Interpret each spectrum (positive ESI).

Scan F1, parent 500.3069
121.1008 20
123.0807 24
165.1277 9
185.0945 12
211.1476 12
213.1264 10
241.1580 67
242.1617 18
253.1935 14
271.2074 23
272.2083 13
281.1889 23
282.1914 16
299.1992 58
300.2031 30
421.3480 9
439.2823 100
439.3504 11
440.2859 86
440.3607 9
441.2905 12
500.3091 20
Ion C30H43O6+, likely [M+H]+ of C30H42O6; structure open. What was isolated is the M+1 isotope of that ion. Elutes at 8.7 min.

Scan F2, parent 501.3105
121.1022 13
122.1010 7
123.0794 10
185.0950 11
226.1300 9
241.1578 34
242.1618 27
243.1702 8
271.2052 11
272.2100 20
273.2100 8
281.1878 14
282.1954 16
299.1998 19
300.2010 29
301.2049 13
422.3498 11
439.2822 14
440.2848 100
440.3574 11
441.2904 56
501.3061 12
Best ion formula, uncertain: C30H43O6+. What was isolated is the M+2 isotope of that ion. Elutes at 8.7 min.

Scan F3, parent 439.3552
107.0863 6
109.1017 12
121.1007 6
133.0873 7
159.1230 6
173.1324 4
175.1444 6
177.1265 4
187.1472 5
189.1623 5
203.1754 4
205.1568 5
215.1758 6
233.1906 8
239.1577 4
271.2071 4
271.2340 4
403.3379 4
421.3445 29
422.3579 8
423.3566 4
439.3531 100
Composition C30H47O2+; not identified further. Elutes at 8.7 min.

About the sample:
Species: Euphorbia lagascae
MS platform: maXis
Preparation in this study: Frozen whole plants ground, extracted with ethyl acetate then acetonitrile under sonication, redissolved at 10 mg/ml in methanol/acetonitrile 3:7 with ammonium formate; qTOF maXis II, ESI positive, reverse phase C18.
Setting: botanical garden greenhouse
Material: whole plant, pooled specimens
Extract: ethyl acetate then acetonitrile
Method: LC-MS/MS reverse phase C18, ESI positive, qTOF maXis II
Data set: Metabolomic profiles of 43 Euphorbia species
Keywords: Euphorbia, LC-MS
